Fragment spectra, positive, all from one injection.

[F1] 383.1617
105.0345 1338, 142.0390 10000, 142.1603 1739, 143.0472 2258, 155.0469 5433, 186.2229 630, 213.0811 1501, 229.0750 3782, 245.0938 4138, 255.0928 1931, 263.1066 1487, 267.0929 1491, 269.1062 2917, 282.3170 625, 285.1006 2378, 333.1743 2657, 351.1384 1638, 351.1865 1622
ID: Ion C24H24NaO3+, likely [M+Na]+ of C24H24O3; structure open. A better scan would help confirm this. Eluted at 601 s.
Peak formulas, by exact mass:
m/z 105.0345 C7H5O+
m/z 142.0390 C8H7NaO+•
m/z 143.0472 C8H8NaO+
m/z 155.0469 C9H8NaO+
m/z 245.0938 C16H14NaO+
m/z 263.1066 C18H15O2+

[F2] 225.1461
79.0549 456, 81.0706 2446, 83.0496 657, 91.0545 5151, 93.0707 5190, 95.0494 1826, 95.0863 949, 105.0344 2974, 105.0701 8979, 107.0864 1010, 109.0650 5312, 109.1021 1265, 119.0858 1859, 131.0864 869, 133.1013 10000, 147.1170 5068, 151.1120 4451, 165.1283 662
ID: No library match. Tentative formulas, best first: C11H22NaO3+ 0.09. By mass alone: 151.1120 C10H15O+. Eluted at 602 s.

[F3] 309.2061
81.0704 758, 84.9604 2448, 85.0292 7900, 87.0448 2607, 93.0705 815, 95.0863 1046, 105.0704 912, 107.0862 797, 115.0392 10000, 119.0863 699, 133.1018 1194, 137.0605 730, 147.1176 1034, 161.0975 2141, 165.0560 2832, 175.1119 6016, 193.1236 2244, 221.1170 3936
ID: Ion C18H29O4+, likely [M+H]+ of C18H28O4; structure open. Eluted at 602 s.
Peak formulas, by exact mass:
m/z 81.0704 C6H9+
m/z 85.0292 C4H5O2+
m/z 87.0448 C4H7O2+
m/z 93.0705 C7H9+
m/z 95.0863 C7H11+
m/z 105.0704 C8H9+
m/z 107.0862 C8H11+
m/z 115.0392 C5H7O3+
m/z 119.0863 C9H11+
m/z 133.1018 C10H13+
m/z 137.0605 C8H9O2+
m/z 147.1176 C11H15+
m/z 165.0560 C9H9O3+
m/z 175.1119 C12H15O+
m/z 193.1236 C12H17O2+
m/z 221.1170 C13H17O3+ (loss of C5H12O)

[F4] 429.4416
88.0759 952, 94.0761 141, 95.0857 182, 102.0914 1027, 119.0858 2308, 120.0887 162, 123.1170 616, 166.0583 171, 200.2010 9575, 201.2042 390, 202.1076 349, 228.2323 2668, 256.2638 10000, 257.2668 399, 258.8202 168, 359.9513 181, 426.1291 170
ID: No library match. Tentative formulas, best first: C26H57N2O2+ 0.87. The first would be C26H56N2O2 as [M+H]+. Assuming C26H57N2O2+: assigned ions: 256.2638 C16H34NO+, 228.2323 C14H30NO+, 200.2010 C12H26NO+, 123.1170 C9H15+, 119.0858 C9H11+, 102.0914 C5H12NO+, 88.0759 C4H10NO+. Eluted at 602 s.

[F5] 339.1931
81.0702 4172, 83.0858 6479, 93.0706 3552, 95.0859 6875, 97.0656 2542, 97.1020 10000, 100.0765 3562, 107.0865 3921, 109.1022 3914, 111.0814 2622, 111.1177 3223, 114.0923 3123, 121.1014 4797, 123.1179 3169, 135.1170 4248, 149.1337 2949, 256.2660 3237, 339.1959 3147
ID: Best ion formula, uncertain: C20H28NaO3+. The call may need more than this one scan. Eluted at 603 s.
Peak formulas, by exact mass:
m/z 81.0702 C6H9+
m/z 83.0858 C6H11+
m/z 93.0706 C7H9+
m/z 95.0859 C7H11+
m/z 97.0656 C6H9O+
m/z 97.1020 C7H13+
m/z 107.0865 C8H11+
m/z 109.1022 C8H13+
m/z 111.0814 C7H11O+
m/z 111.1177 C8H15+
m/z 121.1014 C9H13+
m/z 123.1179 C9H15+
m/z 135.1170 C10H15+
m/z 149.1337 C11H17+
m/z 339.1959 precursor

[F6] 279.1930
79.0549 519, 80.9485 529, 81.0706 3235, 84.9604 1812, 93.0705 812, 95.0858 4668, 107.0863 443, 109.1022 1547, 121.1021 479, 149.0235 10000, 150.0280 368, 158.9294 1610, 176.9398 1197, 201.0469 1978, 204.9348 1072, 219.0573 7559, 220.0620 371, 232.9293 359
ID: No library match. No confident formula. By mass alone: 95.0858 C7H11+. Eluted at 609 s.

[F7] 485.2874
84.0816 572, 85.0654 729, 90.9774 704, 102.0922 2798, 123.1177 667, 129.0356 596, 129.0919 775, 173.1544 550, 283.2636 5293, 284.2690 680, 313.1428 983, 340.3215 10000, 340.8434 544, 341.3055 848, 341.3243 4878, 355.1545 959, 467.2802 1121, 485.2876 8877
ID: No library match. No confident formula. By mass alone: 173.1544 C10H21O2+, 85.0654 C5H9O+. Eluted at 610 s.

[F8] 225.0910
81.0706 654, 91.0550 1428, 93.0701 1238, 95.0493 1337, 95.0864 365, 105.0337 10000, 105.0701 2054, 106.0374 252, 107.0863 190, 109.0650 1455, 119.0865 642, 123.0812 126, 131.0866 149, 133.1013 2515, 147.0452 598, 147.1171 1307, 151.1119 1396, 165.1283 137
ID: [M+H]+ of C15H12O2, probably Dibenzoylmethane, O=C(CC(=O)c1ccccc1)c1ccccc1. Class: Linear 1,3-diarylpropanoids. Eluted at 621 s.
Peak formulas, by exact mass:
m/z 91.0550 C7H7+
m/z 93.0701 C7H9+
m/z 95.0493 C6H7O+
m/z 105.0337 C7H5O+ benzoyl
m/z 105.0701 C8H9+
m/z 109.0650 C7H9O+
m/z 147.0452 C9H7O2+ (*C(=O)CC(=O)c1ccccc1)
Structure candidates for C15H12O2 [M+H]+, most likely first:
Dibenzoylmethane, O=C(CC(=O)c1ccccc1)c1ccccc1 87%
other 13%

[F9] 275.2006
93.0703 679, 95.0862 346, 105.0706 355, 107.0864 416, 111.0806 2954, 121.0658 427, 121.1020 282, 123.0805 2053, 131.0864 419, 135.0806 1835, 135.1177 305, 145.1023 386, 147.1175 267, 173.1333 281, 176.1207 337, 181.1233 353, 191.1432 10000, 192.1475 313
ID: Ion C18H27O2+, likely [M+H]+ of C18H26O2; structure open. Eluted at 622 s.
Peak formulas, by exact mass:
m/z 93.0703 C7H9+
m/z 107.0864 C8H11+
m/z 111.0806 C7H11O+
m/z 121.0658 C8H9O+
m/z 123.0805 C8H11O+
m/z 131.0864 C10H11+
m/z 135.0806 C9H11O+
m/z 191.1432 C13H19O+ (loss of C5H8O)
Structure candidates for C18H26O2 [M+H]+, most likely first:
CC(=O)C=CC=C(C)C=CC12OC1(C)CCCC2(C)C 24%
CC(=O)CCC=C(C)C=CC1C(C)=CC(=O)CC1(C)C 3%
CC(=O)C=CCC(C)C=CC1=C(C)C(=O)CCC1(C)C (in silico) 3%
other 70%

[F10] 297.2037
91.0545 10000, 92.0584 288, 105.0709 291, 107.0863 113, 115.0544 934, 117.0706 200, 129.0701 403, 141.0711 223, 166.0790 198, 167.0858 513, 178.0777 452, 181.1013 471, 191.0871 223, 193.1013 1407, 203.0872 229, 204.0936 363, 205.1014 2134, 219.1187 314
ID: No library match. No confident formula. By mass alone: 91.0545 C7H7+. Eluted at 628 s.

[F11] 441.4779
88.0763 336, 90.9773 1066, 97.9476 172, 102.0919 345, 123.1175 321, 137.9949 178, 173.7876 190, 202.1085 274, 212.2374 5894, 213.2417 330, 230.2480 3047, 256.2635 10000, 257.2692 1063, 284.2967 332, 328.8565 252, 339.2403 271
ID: Ion C28H61N2O+, likely [M+H]+ of C28H60N2O; structure open. Eluted at 629 s.
Peak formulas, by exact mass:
m/z 212.2374 C14H30N+
m/z 230.2480 C14H32NO+
m/z 256.2635 C16H34NO+
Structure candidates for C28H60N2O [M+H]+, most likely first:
CCCCCCCCCCCCNCCN(CCO)CCCCCCCCCCCC (in silico) 12%
other 88%

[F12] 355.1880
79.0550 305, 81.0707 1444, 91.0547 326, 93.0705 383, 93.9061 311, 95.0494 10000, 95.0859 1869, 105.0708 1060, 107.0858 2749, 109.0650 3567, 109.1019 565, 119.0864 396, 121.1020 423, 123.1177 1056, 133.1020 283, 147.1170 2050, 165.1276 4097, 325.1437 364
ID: Ion C20H28NaO4+, likely [M+Na]+ of C20H28O4; structure open. Eluted at 632 s.
Peak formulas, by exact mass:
m/z 81.0707 C6H9+
m/z 95.0494 C6H7O+
m/z 95.0859 C7H11+
m/z 105.0708 C8H9+
m/z 107.0858 C8H11+
m/z 109.0650 C7H9O+
m/z 109.1019 C8H13+
m/z 121.1020 C9H13+
m/z 123.1177 C9H15+
m/z 147.1170 C11H15+
m/z 165.1276 C11H17O+

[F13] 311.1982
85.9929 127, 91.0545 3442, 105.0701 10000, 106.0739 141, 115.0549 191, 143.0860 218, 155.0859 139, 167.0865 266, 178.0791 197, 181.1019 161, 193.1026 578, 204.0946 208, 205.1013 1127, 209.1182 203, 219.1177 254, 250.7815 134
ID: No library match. Tentative formulas, best first: C14H32O5P+ 0.34. By mass alone: 105.0701 C8H9+, 91.0545 C7H7+. Eluted at 633 s.

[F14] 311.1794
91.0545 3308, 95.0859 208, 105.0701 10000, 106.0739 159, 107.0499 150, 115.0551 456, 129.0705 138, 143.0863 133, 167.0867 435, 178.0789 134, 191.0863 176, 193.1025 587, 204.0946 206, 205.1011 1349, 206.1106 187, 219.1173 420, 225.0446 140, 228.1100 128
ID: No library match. Tentative formulas, best first: C24H23+ 0.82. Assuming C24H23+: fragments: 219.1173 C17H15+, 205.1011 C16H13+, 193.1025 C15H13+, 167.0867 C13H11+, 115.0551 C9H7+, 105.0701 C8H9+, 91.0545 C7H7+. Eluted at 633 s.

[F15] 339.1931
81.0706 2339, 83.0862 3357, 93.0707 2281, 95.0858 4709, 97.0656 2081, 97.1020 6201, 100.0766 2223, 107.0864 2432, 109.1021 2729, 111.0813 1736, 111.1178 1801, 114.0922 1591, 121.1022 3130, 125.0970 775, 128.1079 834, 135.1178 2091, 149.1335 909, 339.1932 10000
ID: Ion C20H28NaO3+, likely [M+Na]+ of C20H28O3; structure open. This ion alone may not settle the call. Eluted at 634 s.
Peak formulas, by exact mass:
m/z 81.0706 C6H9+
m/z 83.0862 C6H11+
m/z 93.0707 C7H9+
m/z 95.0858 C7H11+
m/z 97.0656 C6H9O+
m/z 97.1020 C7H13+
m/z 107.0864 C8H11+
m/z 109.1021 C8H13+
m/z 111.0813 C7H11O+
m/z 111.1178 C8H15+
m/z 121.1022 C9H13+
m/z 125.0970 C8H13O+
m/z 135.1178 C10H15+
m/z 149.1335 C11H17+
m/z 339.1932 precursor

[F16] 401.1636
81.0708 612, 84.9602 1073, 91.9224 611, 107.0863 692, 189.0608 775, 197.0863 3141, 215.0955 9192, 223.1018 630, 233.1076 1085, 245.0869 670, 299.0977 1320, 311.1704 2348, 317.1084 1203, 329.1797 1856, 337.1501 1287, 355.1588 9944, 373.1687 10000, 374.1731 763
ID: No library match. No confident formula. Losses from the precursor: CO to 373.1687, CH2O2 to 355.1588. Eluted at 637 s.

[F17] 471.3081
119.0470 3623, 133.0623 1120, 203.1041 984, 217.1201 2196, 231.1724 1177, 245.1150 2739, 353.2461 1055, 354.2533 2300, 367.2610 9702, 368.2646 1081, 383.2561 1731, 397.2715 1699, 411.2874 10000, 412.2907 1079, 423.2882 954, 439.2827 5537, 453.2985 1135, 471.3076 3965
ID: Ion C27H44NaO5+, likely [M+Na]+ of C27H44O5; structure open. A better scan would help confirm this. Eluted at 638 s.
Peak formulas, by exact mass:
m/z 119.0470 C6H8NaO+
m/z 133.0623 C7H10NaO+
m/z 203.1041 C11H16NaO2+
m/z 217.1201 C12H18NaO2+
m/z 231.1724 C14H24NaO+
m/z 245.1150 C13H18NaO3+
m/z 353.2461 C22H34NaO2+
m/z 354.2533 C22H35NaO2+•
m/z 367.2610 C23H36NaO2+
m/z 383.2561 C23H36NaO3+ (loss of C4H8O2)
m/z 397.2715 C24H38NaO3+ (loss of C3H6O2)
m/z 411.2874 C25H40NaO3+ (loss of C2H4O2)
m/z 423.2882 C26H40NaO3+ (loss of CH4O2)
m/z 439.2827 C26H40NaO4+ (loss of CH4O)
m/z 453.2985 C27H42NaO4+ (loss of H2O)
m/z 471.3076 precursor
Structure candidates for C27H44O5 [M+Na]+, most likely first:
2-Deoxyecdysone, CC(C(O)CCC(C)(C)O)C1CCC2(O)C3=CC(=O)C4CC(O)CCC4(C)C3CCC12C 24%
other 76%

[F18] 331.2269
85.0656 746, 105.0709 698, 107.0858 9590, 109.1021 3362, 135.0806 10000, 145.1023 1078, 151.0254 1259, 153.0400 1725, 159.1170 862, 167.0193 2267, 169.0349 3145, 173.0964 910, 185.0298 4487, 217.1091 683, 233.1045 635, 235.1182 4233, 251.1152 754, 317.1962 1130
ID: Ion C21H31O3+, likely [M+H]+ of C21H30O3; structure open. Eluted at 638 s.
Peak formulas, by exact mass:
m/z 85.0656 C5H9O+
m/z 105.0709 C8H9+
m/z 107.0858 C8H11+
m/z 109.1021 C8H13+
m/z 135.0806 C9H11O+
m/z 145.1023 C11H13+
m/z 159.1170 C12H15+
m/z 173.0964 C12H13O+
Structure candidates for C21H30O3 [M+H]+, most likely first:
Furospongin 1, CC(=CCCc1ccoc1)CC(O)CC(C)CCCc1ccoc1 15%
1,11-bis(furan-3-yl)-4,8-dimethylundec-7-en-5-ol, CC(=CCC(O)C(C)CCCc1ccoc1)CCCc1ccoc1 9%
COCC12CCC(=O)C=C1C(C)CC1C3CCC(=O)C3(C)CCC12 3%
other 73%

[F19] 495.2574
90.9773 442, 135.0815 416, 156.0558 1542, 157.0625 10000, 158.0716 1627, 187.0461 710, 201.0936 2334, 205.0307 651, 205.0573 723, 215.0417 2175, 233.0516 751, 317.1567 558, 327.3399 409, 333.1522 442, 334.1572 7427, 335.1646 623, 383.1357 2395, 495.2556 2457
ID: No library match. No confident formula. By mass alone: 158.0716 C9H8N3+, 156.0558 C9H6N3+. Eluted at 644 s.

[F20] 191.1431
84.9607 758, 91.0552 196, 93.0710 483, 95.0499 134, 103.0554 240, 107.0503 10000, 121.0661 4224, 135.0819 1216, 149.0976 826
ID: Best ion formula, uncertain: C13H19O+. The call may need more than this one scan. Eluted at 647 s.
Peak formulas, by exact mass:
m/z 93.0710 C7H9+ (loss of C6H10O)
m/z 107.0503 C7H7O+ (loss of C6H12)

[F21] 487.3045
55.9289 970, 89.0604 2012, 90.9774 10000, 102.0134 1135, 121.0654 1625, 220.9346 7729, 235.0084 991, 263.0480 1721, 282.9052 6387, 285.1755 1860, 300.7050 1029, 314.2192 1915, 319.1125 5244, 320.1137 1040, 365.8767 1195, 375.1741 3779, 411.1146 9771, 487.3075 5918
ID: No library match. No confident formula. By mass alone: 121.0654 C8H9O+, 89.0604 C4H9O2+. Eluted at 659 s.

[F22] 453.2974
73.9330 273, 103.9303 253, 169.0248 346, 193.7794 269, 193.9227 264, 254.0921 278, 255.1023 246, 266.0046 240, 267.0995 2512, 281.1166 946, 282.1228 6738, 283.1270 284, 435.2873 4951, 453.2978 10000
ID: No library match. Tentative formulas, best first: C25H37N6O2+ 0.71; C27H42NaO4+ 0.19. The first would be C25H36N6O2 as [M+H]+. Assuming C25H37N6O2+: main product ions: 435.2873 C25H35N6O+, 267.0995 C13H11N6O+, 254.0921 C14H12N3O2+. Losses from the precursor: H2O to 435.2873. Eluted at 661 s.

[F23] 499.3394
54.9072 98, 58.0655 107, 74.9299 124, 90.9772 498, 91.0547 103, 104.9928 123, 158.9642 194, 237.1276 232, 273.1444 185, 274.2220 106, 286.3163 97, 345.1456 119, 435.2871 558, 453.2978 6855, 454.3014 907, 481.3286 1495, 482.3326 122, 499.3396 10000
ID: Best ion formula, uncertain: C29H48NaO5+. Eluted at 665 s.
Peak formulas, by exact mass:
m/z 453.2978 C27H42NaO4+ (loss of C2H6O)
m/z 481.3286 C29H46NaO4+ (loss of H2O)
m/z 499.3396 precursor

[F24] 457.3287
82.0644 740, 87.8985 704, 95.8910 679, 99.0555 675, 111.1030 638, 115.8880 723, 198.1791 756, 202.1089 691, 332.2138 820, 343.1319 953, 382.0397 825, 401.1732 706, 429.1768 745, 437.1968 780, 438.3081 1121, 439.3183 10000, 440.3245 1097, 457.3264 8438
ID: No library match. Tentative formulas, best first: C25H41N6O2+ 0.48. Losses from the precursor: H2O to 439.3183. By mass alone: 99.0555 C4H7N2O+. Eluted at 677 s.

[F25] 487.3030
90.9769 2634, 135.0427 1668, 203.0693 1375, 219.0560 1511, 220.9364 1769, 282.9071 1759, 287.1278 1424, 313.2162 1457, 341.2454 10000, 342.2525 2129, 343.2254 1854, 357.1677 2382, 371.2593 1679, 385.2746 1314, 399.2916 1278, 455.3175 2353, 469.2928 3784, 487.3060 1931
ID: Best ion formula, uncertain: C27H44NaO6+. Eluted at 680 s.
Peak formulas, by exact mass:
m/z 135.0427 C6H8NaO2+
m/z 203.0693 C10H12NaO3+
m/z 313.2162 C21H29O2+
m/z 341.2454 C21H34NaO2+
m/z 343.2254 C20H32NaO3+
m/z 357.1677 C19H26NaO5+
m/z 371.2593 C24H35O3+
m/z 385.2746 C25H37O3+
m/z 469.2928 C27H42NaO5+ (loss of H2O)
m/z 487.3060 precursor
Structure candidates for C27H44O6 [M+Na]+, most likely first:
Ecdysone, CC(C(O)CCC(C)(C)O)C1CCC2(O)C3=CC(=O)C4CC(O)C(O)CC4(C)C3CCC12C 18%
other 82%

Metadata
MS platform: Thermo Fusion
Sample metadata: material: metabolite standards; run type: standard
Title: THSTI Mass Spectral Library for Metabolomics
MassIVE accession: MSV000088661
